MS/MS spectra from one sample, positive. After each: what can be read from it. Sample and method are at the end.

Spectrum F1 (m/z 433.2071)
(83.0497 7%) = C5H7O+ / (111.0443 16%) = C6H7O2+ / (127.0755 5%) = C7H11O2+ / (129.0547 4%) = C6H9O3+ / (155.0702 100%) / (156.0736 10%) / (173.0808 22%) / (217.1069 16%) / (389.1802 9%) = C18H29O9+ (loss of C2H4O) / (433.2067 36%) = C20H33O10+ precursor
[M+H]+ of C20H32O10; best candidate, uncertain: 1,4,7,14,17,20-hexaoxacyclohexacosane-8,13,21,26-tetrone, O=C1CCCCC(=O)OCCOCCOC(=O)CCCCC(=O)OCCOCCO1. RT = 0.2 min.
Structure candidates for C20H32O10 [M+H]+, most likely first: 1,4,7,14,17,20-hexaoxacyclohexacosane-8,13,21,26-tetrone, O=C1CCCCC(=O)OCCOCCOC(=O)CCCCC(=O)OCCOCCO1 (0.67); not listed (0.33)

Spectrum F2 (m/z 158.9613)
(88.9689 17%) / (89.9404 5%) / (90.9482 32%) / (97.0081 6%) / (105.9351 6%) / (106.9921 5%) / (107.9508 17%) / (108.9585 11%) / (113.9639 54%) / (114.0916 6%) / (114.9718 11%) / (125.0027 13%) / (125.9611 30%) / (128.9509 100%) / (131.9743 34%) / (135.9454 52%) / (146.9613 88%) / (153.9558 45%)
Reads as inorganic or metal-containing ion. RT = 0.2 min

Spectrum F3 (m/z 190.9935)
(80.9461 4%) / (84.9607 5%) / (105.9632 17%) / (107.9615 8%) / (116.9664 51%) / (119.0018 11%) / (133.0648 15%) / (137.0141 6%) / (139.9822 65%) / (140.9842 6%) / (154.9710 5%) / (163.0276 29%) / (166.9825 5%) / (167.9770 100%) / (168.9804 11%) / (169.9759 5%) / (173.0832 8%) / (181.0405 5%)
Reads as inorganic or metal-containing ion. RT = 0.3 min

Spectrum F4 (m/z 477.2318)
(83.0506 6%) = C5H7O+ / (111.0455 18%) = C6H7O2+ / (127.0767 4%) / (129.0562 13%) = C6H9O3+ / (155.0701 100%) / (156.0747 10%) / (173.0806 29%) / (217.1104 19%) / (218.1118 3%) / (273.0355 4%) / (389.1830 12%) = C18H29O9+ (loss of C4H8O2) / (438.1120 4%)
Likely formula C22H36O11 ([M+H]+, ion C22H37O11+). RT = 0.1 min.
Structure candidates for C22H36O11 [M+H]+, most likely first: O=C1CCCCC(=O)OCCOCCOC(=O)CCCCC(=O)OCCOCCOCCO1 (in silico) (0.20); not listed (0.80)

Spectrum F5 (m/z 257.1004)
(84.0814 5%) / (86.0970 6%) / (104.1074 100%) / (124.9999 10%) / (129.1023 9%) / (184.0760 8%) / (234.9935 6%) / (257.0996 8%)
Composition C10H18NaO6+; not identified further. This ion alone may not settle the call. Much of the strong signal is not assigned to this ion. RT = 0.3 min

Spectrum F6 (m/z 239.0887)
(83.0863 5%) = C6H11+ / (84.9608 7%) / (87.0456 6%) = C4H7O2+ / (89.0602 74%) = C4H9O2+ / (120.9913 5%) / (133.0876 31%) / (155.9770 11%) / (171.9230 6%) / (177.0678 8%) / (194.9467 21%) / (195.1256 30%) / (200.9216 6%) / (203.9133 8%) / (211.9158 5%) / (217.9628 21%) / (220.8869 7%) / (233.8942 5%) / (239.0893 100%) = C10H16NaO5+ precursor
[M+Na]+ of C10H16O5; best candidate, uncertain: Lactone G (AA-DEG), O=C1CCCCC(=O)OCCOCCO1. This ion alone may not settle the call. RT = 0.2 min

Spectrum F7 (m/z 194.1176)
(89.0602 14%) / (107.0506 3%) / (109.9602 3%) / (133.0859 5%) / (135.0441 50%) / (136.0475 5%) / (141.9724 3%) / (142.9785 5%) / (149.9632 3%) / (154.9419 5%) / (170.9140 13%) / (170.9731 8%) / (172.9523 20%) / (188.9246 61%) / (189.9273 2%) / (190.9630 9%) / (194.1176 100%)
Composition C11H16NO2+; not identified further. RT = 0.3 min

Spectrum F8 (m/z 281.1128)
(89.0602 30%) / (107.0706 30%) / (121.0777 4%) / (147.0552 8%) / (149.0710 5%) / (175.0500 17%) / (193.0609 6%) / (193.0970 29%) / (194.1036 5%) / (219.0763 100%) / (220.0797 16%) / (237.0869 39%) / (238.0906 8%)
Ranked ion formulas (unconfirmed): C13H17N2O5+ (87% of fragment height). If right, neutral C13H16N2O5, [M+H]+. If C13H17N2O5+: fragments: 237.0869 C11H13N2O4+, 219.0763 C11H11N2O3+, 193.0970 C10H13N2O2+, 193.0609 C9H9N2O3+, 175.0500 C9H7N2O2+, 149.0710 C8H9N2O+, 147.0552 C8H7N2O+, 107.0706 C4H11O3+, 89.0602 C4H9O2+. RT = 0.1 min

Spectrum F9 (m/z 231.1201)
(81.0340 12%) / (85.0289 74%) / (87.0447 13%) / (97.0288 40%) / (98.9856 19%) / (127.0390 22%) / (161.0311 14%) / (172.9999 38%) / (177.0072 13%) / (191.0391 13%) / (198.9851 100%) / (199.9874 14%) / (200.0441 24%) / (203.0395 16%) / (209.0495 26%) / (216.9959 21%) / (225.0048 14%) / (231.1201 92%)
Best ion formula, uncertain: C9H20NaO5+. This scan alone may not settle the call. Much of the strong signal is not assigned to this ion. RT = 0.3 min

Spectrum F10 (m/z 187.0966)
(83.0505 13%) = C5H7O+ / (83.0868 9%) = C6H11+ / (85.0289 54%) = C4H5O2+ / (88.0220 49%) / (99.0445 36%) = C5H7O2+ (loss of C4H8O2) / (99.0817 9%) = C6H11O+ (loss of C3H4O3) / (101.0611 10%) = C5H9O2+ (loss of C4H6O2) / (111.0456 30%) = C6H7O2+ (loss of C3H8O2) / (115.0770 8%) = C6H11O2+ (loss of C3H4O2) / (127.0767 9%) = C7H11O2+ (loss of C2H4O2) / (129.0547 17%) = C6H9O3+ (loss of C3H6O) / (143.0720 8%) = C7H11O3+ (loss of C2H4O) / (145.0497 22%) = C6H9O4+ (loss of C3H6) / (155.0701 100%) / (156.0757 11%) / (167.0565 4%) / (171.0677 10%) / (187.0966 71%) = C9H15O4+ precursor
Likely formula C9H14O4 ([M+H]+, ion C9H15O4+). RT = 0.1 min.
Structure candidates for C9H14O4 [M+H]+, most likely first: 4-(1-methoxyethoxy)-2,5-dimethylfuran-3-one, COC(C)OC1=C(C)OC(C)C1=O (0.16); not listed (0.84)

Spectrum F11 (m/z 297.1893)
(87.0452 12%) = C4H7O2+ / (89.0603 93%) = C4H9O2+ / (90.9655 5%) / (103.0757 100%) = C5H11O2+ / (116.1069 6%) / (116.9822 5%) / (133.0877 38%) / (136.0618 79%) / (147.1033 24%) = C7H15O3+ / (246.8879 7%) / (251.8511 9%) / (253.1689 34%)
Likely formula C13H28O7 ([M+H]+, ion C13H29O7+). This scan alone may not settle the call. RT = 0.3 min.
Structure candidates for C13H28O7 [M+H]+, most likely first: hexaethylene glycol monomethyl ether, COCCOCCOCCOCCOCCOCCO (0.40); not listed (0.60)

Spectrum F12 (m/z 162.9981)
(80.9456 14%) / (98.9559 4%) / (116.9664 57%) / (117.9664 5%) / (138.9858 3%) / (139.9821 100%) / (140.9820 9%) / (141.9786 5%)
Reads as inorganic or metal-containing ion. RT = 0.2 min

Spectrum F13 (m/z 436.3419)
(83.0504 4%) / (111.0451 6%) = C6H7O2+ / (149.0233 100%) = C8H5O3+ / (150.0283 12%) / (155.0703 33%) / (156.0758 20%) / (157.0773 12%) / (158.0791 4%) / (167.0358 18%) = C8H7O4+ / (173.0834 12%) / (392.1954 4%)
Likely formula C26H42O4 ([M+NH4]+, ion C26H46NO4+). Likely class: Benzene and substituted derivatives. This scan alone may not settle the call. RT = 0.2 min.
Structure candidates for C26H42O4 [M+NH4]+, most likely first: Dinonyl phthalate, CCCCCCCCCOC(=O)c1ccccc1C(=O)OCCCCCCCCC (0.07); dinonan-2-yl benzene-1,3-dicarboxylate, CCCCCCCC(C)OC(=O)c1cccc(C(=O)OC(C)CCCCCCC)c1 (0.03); not listed (0.90)

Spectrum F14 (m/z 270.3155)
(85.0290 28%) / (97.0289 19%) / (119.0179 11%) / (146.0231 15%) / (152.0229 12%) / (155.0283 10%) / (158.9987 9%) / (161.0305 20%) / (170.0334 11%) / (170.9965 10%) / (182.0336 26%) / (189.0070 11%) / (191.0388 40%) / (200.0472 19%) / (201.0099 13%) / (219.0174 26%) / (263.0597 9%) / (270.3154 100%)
Unknown. RT = 0.3 min

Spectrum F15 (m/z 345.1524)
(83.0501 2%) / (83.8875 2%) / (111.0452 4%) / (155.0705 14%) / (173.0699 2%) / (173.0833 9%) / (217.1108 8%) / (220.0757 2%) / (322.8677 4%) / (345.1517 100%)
Composition C14H26NaO8+; not identified further. This ion alone may not settle the call. RT = 0.2 min

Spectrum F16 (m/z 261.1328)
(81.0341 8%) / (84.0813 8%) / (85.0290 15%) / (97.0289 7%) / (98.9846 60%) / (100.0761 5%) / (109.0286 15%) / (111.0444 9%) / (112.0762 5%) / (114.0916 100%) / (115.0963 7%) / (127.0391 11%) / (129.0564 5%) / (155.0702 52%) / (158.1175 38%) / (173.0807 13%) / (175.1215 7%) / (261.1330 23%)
Best ion formula, uncertain: C12H21O6+. This scan alone may not settle the call. Much of the strong signal is not assigned to this ion. RT = 0.3 min

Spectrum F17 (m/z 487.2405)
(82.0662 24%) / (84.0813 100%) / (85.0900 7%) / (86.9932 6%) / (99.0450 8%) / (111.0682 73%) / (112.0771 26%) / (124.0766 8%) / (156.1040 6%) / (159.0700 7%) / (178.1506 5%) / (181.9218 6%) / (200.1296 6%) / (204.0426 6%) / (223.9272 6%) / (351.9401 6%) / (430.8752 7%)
Small ions: 112.0771 C6H10NO+, 84.0813 C5H10N+, 82.0662 C5H8N+. Possible markers: 84.0813 (lysine or pipecolate immonium). RT = 0.1 min

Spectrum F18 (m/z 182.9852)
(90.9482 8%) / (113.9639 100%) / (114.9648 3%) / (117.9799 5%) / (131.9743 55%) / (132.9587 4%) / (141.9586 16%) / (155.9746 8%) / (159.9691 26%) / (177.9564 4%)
Reads as inorganic or metal-containing ion. RT = 0.2 min

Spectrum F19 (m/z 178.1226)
(88.0230 2%) / (91.0547 14%) = C7H7+ (loss of C4H9NO) / (102.9496 3%) / (119.0494 49%) = C8H7O+ (loss of C3H9N) / (120.0527 4%) / (132.9602 3%) / (137.9656 2%) / (141.9609 3%) / (155.9746 17%) / (156.9768 2%) / (172.9526 7%) / (174.9849 10%) / (178.1225 100%) = C11H16NO+ precursor
Best ion formula, uncertain: C11H16NO+. RT = 0.2 min

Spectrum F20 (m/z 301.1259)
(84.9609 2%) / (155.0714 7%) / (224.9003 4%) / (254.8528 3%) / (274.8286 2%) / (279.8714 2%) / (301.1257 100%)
Best ion formula, uncertain: C12H22NaO7+. This scan alone may not settle the call. RT = 0.2 min

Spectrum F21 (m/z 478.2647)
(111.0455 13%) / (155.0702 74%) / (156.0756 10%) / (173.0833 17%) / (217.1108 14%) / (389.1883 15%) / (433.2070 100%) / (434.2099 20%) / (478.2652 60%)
Mass differences fit C2H7N to 433.2070. Small ions: 111.0455 C6H7O2+. RT = 0.2 min

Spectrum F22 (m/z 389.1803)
(83.0497 8%) = C5H7O+ / (101.0601 3%) / (111.0443 15%) = C6H7O2+ / (127.0755 5%) = C7H11O2+ / (129.0546 6%) = C6H9O3+ / (149.0233 100%) = C8H5O3+ / (155.0702 97%) / (156.0736 10%) / (167.0338 10%) = C8H7O4+ / (173.0808 32%) / (174.0841 3%) / (217.1069 18%) / (261.1333 3%) / (345.1547 5%) = C16H25O8+ (loss of C2H4O) / (389.1802 35%) = C18H29O9+ precursor
[M+H]+ of C18H28O9; best candidate, uncertain: 1,4,7,14,17-pentaoxacyclotricosane-8,13,18,23-tetrone, O=C1CCCCC(=O)OCCOC(=O)CCCCC(=O)OCCOCCO1. RT = 0.1 min.
Structure candidates for C18H28O9 [M+H]+, most likely first: 1,4,7,14,17-pentaoxacyclotricosane-8,13,18,23-tetrone, O=C1CCCCC(=O)OCCOC(=O)CCCCC(=O)OCCOCCO1 (0.65); not listed (0.35)

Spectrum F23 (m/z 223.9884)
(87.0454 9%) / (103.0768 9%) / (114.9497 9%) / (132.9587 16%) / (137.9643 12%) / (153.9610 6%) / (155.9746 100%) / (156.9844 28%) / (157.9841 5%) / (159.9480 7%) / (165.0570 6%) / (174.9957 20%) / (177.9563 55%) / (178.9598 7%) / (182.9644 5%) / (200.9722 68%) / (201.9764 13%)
Reads as inorganic or metal-containing ion. RT = 0.2 min

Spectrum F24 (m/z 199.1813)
(81.0709 5%) = C6H9+ / (83.0501 10%) = C5H7O+ / (83.0865 13%) = C6H11+ / (87.0454 6%) / (100.0761 100%) = C5H10NO+ (loss of C6H13N) / (111.0444 43%) / (111.0814 6%) = C7H11O+ (loss of C4H12N2) / (111.1177 8%) = C8H15+ (loss of C3H8N2O) / (113.0612 5%) / (114.0564 18%) / (114.0918 50%) = C6H12NO+ (loss of C5H11N) / (116.1451 23%) / (117.1038 5%) = C5H13N2O+ (loss of C6H10) / (127.0769 5%) / (129.0556 8%) / (141.0570 5%) / (155.0701 71%) / (199.1808 93%) = C11H23N2O+ precursor
Best ion formula, uncertain: C11H23N2O+. This scan alone may not settle the call. RT = 0.1 min

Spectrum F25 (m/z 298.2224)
(84.9608 18%) / (87.0453 32%) = C4H7O2+ / (89.0611 100%) = C4H9O2+ / (91.9263 33%) / (103.0767 78%) = C5H11O2+ / (133.0872 18%) / (147.1025 25%) = C7H15O3+ / (155.9761 19%) / (186.2242 18%) / (252.8527 20%) / (253.1662 49%) = C11H25O6+ (loss of C2H7N) / (253.8831 33%) / (259.1781 16%)
Likely formula C13H28O6 ([M+NH4]+, ion C13H32NO6+). RT = 0.3 min

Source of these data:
Organism or sample type: Homo sapiens
MS platform: Q Exactive
Preparation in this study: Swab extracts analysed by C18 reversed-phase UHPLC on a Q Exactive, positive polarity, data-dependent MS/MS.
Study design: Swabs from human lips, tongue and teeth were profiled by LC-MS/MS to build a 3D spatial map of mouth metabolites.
Material: mouth swab
Method: C18 RP-UHPLC, Q Exactive, positive mode
Data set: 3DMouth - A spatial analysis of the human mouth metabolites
Keywords: Human, Swab, Mouth, Teeth
Repository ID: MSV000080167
